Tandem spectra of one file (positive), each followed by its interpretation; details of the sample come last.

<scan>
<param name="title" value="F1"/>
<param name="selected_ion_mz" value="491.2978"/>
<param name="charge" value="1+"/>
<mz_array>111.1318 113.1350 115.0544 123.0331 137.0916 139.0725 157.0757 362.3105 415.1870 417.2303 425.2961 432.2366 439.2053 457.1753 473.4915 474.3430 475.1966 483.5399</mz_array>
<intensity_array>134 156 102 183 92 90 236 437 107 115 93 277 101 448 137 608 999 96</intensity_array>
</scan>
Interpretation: Low-mass fragments fit 157.0757 C10H9N2+, 115.0544 C9H7+. No confident formula. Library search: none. RT 61 s.

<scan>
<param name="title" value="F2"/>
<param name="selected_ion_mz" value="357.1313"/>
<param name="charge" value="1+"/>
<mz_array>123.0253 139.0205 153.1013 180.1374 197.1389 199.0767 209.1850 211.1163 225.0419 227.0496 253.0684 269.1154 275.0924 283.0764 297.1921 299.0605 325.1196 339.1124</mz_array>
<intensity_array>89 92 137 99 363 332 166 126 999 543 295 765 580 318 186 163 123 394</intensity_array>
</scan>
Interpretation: Ion formula probably C12H25N2O8S+. A better scan would help confirm this. RT 171 s.

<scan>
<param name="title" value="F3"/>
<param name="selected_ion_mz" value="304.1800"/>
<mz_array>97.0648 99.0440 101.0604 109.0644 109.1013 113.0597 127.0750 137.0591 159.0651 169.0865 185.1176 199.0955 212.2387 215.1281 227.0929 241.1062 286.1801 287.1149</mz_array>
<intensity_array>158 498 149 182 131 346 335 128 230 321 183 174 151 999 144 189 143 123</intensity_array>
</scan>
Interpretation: Low-mass fragments fit 113.0597 C6H9O2+, 109.1013 C8H13+, 101.0604 C5H9O2+, 99.0440 C5H7O2+, 97.0648 C6H9O+. No confident formula. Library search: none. RT 191 s.

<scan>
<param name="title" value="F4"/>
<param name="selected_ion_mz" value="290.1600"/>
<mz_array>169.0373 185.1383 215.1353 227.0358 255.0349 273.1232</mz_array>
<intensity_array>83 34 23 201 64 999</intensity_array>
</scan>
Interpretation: Ion formula C13H24NO6+; adduct and structure open. A better scan would help confirm this. RT 258 s.

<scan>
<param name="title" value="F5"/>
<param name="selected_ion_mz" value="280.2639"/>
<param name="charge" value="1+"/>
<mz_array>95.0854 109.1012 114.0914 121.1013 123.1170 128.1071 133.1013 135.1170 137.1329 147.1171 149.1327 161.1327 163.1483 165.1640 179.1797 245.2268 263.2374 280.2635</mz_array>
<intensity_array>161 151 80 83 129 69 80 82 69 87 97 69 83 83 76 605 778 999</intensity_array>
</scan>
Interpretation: Probably FA 18:2 amide, C18H33NO, as [M+H]+. Confidence 0.72. RT 364 s.
Assigned peaks: m/z 280.2635 C18H34NO+ precursor | m/z 263.2374 C18H31O+ | m/z 245.2268 C18H29+ | m/z 179.1797 C13H23+ | m/z 165.1640 C12H21+ | m/z 163.1483 C12H19+ | m/z 149.1327 C11H17+ | m/z 147.1171 C11H15+ | m/z 137.1329 C10H17+ | m/z 135.1170 C10H15+ | m/z 133.1013 C10H13+ | m/z 128.1071 C7H14NO+ | m/z 123.1170 C9H15+ | m/z 121.1013 C9H13+ | m/z 114.0914 C6H12NO+ | m/z 109.1012 C8H13+ | m/z 95.0854 C7H11+

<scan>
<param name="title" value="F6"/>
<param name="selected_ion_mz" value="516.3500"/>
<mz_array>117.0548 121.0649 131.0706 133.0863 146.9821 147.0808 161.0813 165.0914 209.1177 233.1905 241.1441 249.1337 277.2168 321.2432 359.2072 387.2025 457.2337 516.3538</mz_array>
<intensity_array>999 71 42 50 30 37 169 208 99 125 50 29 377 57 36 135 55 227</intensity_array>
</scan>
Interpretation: Low-mass fragments fit 133.0863 C6H13O3+, 121.0649 C8H9O+, 117.0548 C5H9O3+. No confident formula. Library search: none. RT 383 s.

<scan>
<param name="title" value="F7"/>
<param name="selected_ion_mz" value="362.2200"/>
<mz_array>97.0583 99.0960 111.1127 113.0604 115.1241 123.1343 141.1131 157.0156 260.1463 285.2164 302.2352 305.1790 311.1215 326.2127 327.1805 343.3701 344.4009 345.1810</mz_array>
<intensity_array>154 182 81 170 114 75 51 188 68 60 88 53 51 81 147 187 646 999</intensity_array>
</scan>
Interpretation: Low-mass fragments fit 141.1131 C6H13N4+, 113.0604 C6H9O2+. No confident formula. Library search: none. RT 442 s.

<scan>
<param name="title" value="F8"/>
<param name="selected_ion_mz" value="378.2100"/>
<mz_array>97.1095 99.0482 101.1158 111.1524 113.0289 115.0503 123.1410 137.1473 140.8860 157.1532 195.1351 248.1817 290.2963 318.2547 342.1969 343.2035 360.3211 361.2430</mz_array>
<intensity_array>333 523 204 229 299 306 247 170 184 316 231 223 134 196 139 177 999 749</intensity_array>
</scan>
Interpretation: Low-mass fragments fit 115.0503 C4H7N2O2+. No confident formula. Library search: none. RT 474 s.

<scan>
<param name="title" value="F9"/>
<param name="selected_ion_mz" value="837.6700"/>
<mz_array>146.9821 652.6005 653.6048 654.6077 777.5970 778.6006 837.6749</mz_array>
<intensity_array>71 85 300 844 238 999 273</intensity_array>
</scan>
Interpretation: Ion formula probably C47H93N2NaO6P+. The selected precursor is its M+2 isotope peak. RT 1405 s.

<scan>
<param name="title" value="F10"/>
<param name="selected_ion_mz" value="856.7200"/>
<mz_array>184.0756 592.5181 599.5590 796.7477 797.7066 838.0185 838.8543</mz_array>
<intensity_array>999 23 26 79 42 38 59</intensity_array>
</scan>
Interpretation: Ion formula probably C50H99NO7P+. A better scan would help confirm this. Confidence 0.73. RT 1484 s.
Assigned peaks: m/z 184.0756 C12H10NO+

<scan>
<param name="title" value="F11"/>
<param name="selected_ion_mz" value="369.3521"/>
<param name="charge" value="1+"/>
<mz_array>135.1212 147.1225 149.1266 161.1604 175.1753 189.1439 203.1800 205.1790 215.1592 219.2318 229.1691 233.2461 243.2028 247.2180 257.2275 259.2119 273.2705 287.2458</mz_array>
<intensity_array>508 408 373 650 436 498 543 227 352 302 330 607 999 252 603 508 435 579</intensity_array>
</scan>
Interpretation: Ion formula C27H45+; adduct and structure open. A better scan would help confirm this. Much of the strong signal is not assigned to this ion. RT 1526 s.

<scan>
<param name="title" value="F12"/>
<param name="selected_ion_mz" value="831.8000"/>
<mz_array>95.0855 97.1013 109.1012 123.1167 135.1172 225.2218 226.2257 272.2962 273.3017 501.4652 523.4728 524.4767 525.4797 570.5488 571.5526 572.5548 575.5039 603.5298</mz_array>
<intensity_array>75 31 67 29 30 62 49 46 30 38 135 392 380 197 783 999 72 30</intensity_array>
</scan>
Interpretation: Low-mass fragments fit 109.1012 C8H13+, 95.0855 C7H11+. No confident formula. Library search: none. RT 1660 s.

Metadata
MS platform: LTQ Velos ETD
Sample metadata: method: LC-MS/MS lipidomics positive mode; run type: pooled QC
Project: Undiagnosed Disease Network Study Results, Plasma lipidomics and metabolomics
